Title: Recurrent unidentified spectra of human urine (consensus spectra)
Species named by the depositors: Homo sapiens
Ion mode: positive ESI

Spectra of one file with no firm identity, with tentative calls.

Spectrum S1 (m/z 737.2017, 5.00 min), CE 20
182.0814 (2), 204.0634 (22, C9H11NNaO3+), 362.0728 (2), 365.1352 (1), 380.0958 (100, C15H19NNaO9+), 385.1252 (1), 398.0937 (1), 403.1356 (3), 446.1614 (3)
Call: Best ion formula, uncertain: C30H38N2NaO18+.

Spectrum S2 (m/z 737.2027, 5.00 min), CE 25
129.1026 (3), 178.2142 (2), 182.0815 (3), 199.0219 (2), 204.0635 (77, C9H11NNaO3+), 204.0871 (2), 244.1312 (2), 264.0722 (5, C9H14NO8+), 274.0922 (3), 292.0673 (2), 292.1033 (2), 296.0621 (2), 320.0620 (3), 365.1355 (8), 380.0960 (100, C15H19NNaO9+), 385.1254 (2), 398.0943 (2), 403.1367 (2), 437.1548 (2), 446.1617 (9), 446.6627 (3), 622.7789 (2)
Call: Best ion formula, uncertain: C30H38N2NaO18+.

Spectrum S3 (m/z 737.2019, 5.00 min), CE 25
62.9129 (1), 71.9280 (2), 122.1510 (1), 182.0814 (4, C9H12NO3+), 189.0873 (2), 204.0632 (76, C9H11NNaO3+), 227.2502 (1), 264.0726 (2), 273.3119 (1), 306.0029 (2), 306.0797 (1), 347.3573 (2), 380.0955 (100, C15H19NNaO9+), 385.1247 (2), 389.7003 (1), 546.5833 (1), 601.4590 (1), 654.5308 (2), 727.1380 (1), 735.2830 (1)
Call: Best ion formula, uncertain: C30H38N2NaO18+.

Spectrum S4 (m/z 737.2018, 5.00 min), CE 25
73.0687 (2), 80.9202 (2), 152.1484 (2), 178.2277 (4), 182.0813 (4, C9H12NO3+), 189.0875 (2), 204.0632 (75, C9H11NNaO3+), 230.0371 (2), 274.0918 (2), 351.7873 (2), 365.1346 (6, C17H21N2O7+), 380.0952 (100, C15H19NNaO9+), 403.1351 (2), 446.1610 (4), 449.1322 (2), 471.9837 (2), 489.4442 (2), 524.9085 (2), 532.8025 (2), 601.3439 (2), 645.8226 (2), 735.5126 (2)
Call: Best ion formula, uncertain: C30H38N2NaO18+.

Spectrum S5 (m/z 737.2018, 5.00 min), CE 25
70.0652 (1), 129.1021 (1), 182.0814 (3), 186.0763 (1), 187.2185 (1), 204.0632 (75, C9H11NNaO3+), 264.0715 (2), 274.0921 (3), 292.0667 (1), 294.0814 (1), 320.0620 (1), 356.1283 (2), 365.1341 (4), 375.1870 (1), 379.9759 (1), 380.0953 (100, C15H19NNaO9+), 403.1331 (1), 437.1526 (1), 446.1609 (3), 554.4559 (1), 577.9589 (1), 623.7980 (1)
Call: Best ion formula, uncertain: C30H38N2NaO18+.

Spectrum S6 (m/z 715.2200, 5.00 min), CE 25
108.0441 (2), 182.0809 (100, C9H12NO3+), 358.1132 (3)
Call: Best ion formula, uncertain: C30H39N2O18+. Another ion of the same compound would help confirm this.

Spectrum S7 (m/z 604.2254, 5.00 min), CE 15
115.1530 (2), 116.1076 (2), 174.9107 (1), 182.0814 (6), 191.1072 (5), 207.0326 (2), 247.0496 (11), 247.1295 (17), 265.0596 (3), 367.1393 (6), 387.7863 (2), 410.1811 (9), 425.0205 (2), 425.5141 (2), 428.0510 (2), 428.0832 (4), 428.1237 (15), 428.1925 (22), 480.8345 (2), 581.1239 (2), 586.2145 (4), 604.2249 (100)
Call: Precursor loses H2O to 586.2145, C6H8O6 to 428.1925. Low-mass fragments fit 116.1076 C6H14NO+.

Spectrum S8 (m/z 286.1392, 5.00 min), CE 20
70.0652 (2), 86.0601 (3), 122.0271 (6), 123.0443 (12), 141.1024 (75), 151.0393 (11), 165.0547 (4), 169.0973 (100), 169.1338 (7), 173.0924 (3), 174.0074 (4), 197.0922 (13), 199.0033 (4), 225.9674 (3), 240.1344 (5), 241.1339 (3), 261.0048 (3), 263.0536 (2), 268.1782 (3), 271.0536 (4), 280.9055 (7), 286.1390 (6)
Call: Low-mass fragments fit 169.1338 C9H17N2O+, 169.0973 C8H13N2O2+, 141.1024 C7H13N2O+, 123.0443 C7H7O2+. Ranked ion formulas (unconfirmed): C12H20N3O5+ (67% of fragment height).

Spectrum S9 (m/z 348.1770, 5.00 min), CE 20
86.0966 (7, C5H12N+), 120.0656 (6, C4H10NO3+), 136.0618 (4), 148.0605 (5, C5H10NO4+), 172.0759 (5, C11H10NO+), 173.1286 (13, C8H17N2O2+), 201.1236 (100, C9H17N2O3+), 203.0228 (4), 221.0033 (4), 229.1185 (16, C10H17N2O4+), 232.9927 (5), 251.0034 (8), 279.0204 (11), 286.0431 (12), 289.0052 (7), 293.0135 (5), 303.0323 (11), 307.0134 (7), 320.0140 (4), 321.0090 (20), 321.0424 (12), 330.1673 (4, C14H24N3O6+)
Call: Likely formula C14H25N3O7 ([M+H]+, ion C14H26N3O7+).

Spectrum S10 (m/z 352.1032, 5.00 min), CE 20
114.0663 (2), 130.0864 (1), 159.0651 (1), 164.0709 (2), 176.0708 (100, C10H10NO2+), 176.1073 (2), 177.0664 (1), 181.0724 (2), 254.0334 (1), 272.0397 (1), 273.0720 (1), 329.3242 (3), 352.1046 (4, C16H18NO8+ (precursor))
Call: Likely formula C16H17NO8 ([M+H]+, ion C16H18NO8+).

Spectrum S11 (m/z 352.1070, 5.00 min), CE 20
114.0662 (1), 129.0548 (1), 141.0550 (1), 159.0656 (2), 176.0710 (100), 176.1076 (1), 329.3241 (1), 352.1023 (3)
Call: Ranked ion formulas (unconfirmed): C13H22NO8S+ (87% of fragment height).

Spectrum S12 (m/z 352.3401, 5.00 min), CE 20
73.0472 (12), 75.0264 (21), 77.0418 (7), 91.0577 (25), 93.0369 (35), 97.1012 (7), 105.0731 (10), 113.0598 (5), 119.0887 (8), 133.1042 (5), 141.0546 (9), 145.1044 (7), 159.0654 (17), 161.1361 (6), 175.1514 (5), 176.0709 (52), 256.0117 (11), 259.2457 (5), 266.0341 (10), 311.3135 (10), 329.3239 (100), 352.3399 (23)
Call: Low-mass fragments fit 141.0546 C7H9O3+, 97.1012 C7H13+.

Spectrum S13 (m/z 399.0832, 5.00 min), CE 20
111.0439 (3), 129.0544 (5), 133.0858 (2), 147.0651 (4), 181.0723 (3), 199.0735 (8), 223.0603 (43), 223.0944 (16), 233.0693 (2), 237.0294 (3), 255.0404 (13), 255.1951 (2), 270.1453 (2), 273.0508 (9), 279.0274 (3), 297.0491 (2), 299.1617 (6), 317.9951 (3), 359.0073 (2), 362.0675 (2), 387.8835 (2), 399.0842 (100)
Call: Low-mass fragments fit 147.0651 C6H11O4+, 129.0544 C6H9O3+, 111.0439 C6H7O2+.

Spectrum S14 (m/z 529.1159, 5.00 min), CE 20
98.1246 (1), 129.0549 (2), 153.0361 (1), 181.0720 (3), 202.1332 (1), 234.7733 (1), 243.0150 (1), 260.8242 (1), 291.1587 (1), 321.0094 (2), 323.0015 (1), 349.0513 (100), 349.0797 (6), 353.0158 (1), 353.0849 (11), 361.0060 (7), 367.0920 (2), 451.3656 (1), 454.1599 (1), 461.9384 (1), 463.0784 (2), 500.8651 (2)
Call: Precursor loses C6H8O6 to 353.0849, C6H12O6 to 349.0513.

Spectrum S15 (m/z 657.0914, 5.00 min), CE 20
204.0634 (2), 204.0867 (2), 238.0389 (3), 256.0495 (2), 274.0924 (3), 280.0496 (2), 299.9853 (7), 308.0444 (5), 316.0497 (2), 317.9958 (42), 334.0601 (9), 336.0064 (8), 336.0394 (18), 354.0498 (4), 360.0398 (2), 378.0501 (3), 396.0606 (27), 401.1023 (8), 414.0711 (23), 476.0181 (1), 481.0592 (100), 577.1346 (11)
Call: Precursor loses SO3 to 577.1346, C6H8O6 to 481.0592.

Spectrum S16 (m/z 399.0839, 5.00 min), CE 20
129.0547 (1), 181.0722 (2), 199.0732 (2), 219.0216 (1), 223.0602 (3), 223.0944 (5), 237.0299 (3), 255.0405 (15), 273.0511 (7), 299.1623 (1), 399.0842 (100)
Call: Precursor loses C6H10O5 to 237.0299. Low-mass fragments fit 129.0547 C6H9O3+.

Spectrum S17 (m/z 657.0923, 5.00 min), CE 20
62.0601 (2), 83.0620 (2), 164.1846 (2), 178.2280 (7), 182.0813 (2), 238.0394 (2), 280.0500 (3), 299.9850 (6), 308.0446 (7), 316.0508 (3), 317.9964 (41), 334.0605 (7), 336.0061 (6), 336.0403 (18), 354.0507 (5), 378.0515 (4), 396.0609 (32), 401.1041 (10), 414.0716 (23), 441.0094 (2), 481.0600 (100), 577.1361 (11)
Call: Precursor loses SO3 to 577.1361, C6H8O6 to 481.0600.

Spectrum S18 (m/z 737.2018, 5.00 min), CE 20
82.9956 (1), 120.8700 (2), 174.2116 (2), 178.2277 (5), 182.0816 (3), 204.0032 (2), 204.0636 (27, C9H11NNaO3+), 205.0660 (2), 249.2643 (2), 274.0931 (3), 306.0012 (2), 361.3217 (2), 362.0715 (2), 365.1368 (3), 371.2324 (2), 380.0960 (100, C15H19NNaO9+), 385.1267 (2), 446.1627 (8, C17H29NNaO11+), 446.6641 (2), 557.8304 (2), 610.5373 (1), 667.3683 (1)
Call: Best ion formula, uncertain: C30H38N2NaO18+.

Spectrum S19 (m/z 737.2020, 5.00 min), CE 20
91.0929 (1), 143.1777 (1), 152.9906 (2), 182.0814 (3), 189.0869 (2), 204.0634 (23, C9H11NNaO3+), 228.7922 (2), 286.9427 (2), 297.2617 (1), 297.7490 (2), 321.9728 (2), 332.9175 (2), 346.6839 (1), 365.1350 (4), 380.0953 (100, C15H19NNaO9+), 385.1233 (2), 388.0529 (1), 440.2259 (2), 446.1611 (6), 613.4868 (2)
Call: Best ion formula, uncertain: C30H38N2NaO18+.

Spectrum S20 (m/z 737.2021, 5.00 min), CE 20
64.9993 (5, C2H2NaO+), 93.0869 (4), 95.8847 (6), 103.0729 (6), 108.0602 (6), 109.0486 (5), 125.8632 (5), 139.8698 (6), 204.0636 (31, C9H11NNaO3+), 206.1587 (3), 263.2370 (6, C18H31O+), 274.1836 (6), 306.0039 (11), 380.0962 (100, C15H19NNaO9+), 446.1609 (13), 448.7875 (5), 483.4789 (6), 506.3889 (6), 557.5903 (6), 596.8311 (7), 697.0224 (5)
Call: Best ion formula, uncertain: C30H38N2NaO18+. This scan alone may not settle the call.

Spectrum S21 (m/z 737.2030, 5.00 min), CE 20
59.9872 (2), 172.8086 (2), 178.2150 (3), 182.0820 (9, C9H12NO3+), 204.0635 (21, C9H11NNaO3+), 215.1129 (2), 278.0506 (2), 281.7441 (2), 326.7483 (2), 332.3518 (2), 347.9566 (2), 362.0737 (2), 380.0962 (100, C15H19NNaO9+), 398.0942 (3), 403.1371 (3), 446.1647 (2), 446.6714 (2), 449.8829 (2), 468.4168 (2), 699.2194 (2), 714.8541 (2), 726.2674 (2)
Call: Best ion formula, uncertain: C30H38N2NaO18+.

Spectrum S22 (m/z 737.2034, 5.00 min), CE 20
178.2271 (7), 182.0813 (9, C9H12NO3+), 187.1743 (2), 204.0634 (28, C9H11NNaO3+), 264.0726 (2), 274.0934 (5, C11H16NO7+), 292.0677 (2), 294.0829 (2), 310.0786 (2), 320.0621 (2), 356.1334 (2), 362.0736 (6), 365.1337 (10, C29H17+), 380.0965 (100, C15H19NNaO9+), 385.1260 (4, C19H22NaO7+), 398.0944 (2), 403.1364 (8), 444.7007 (2), 445.1469 (3), 446.1613 (7), 446.6642 (5), 471.3688 (2)
Call: Best ion formula, uncertain: C30H38N2NaO18+.
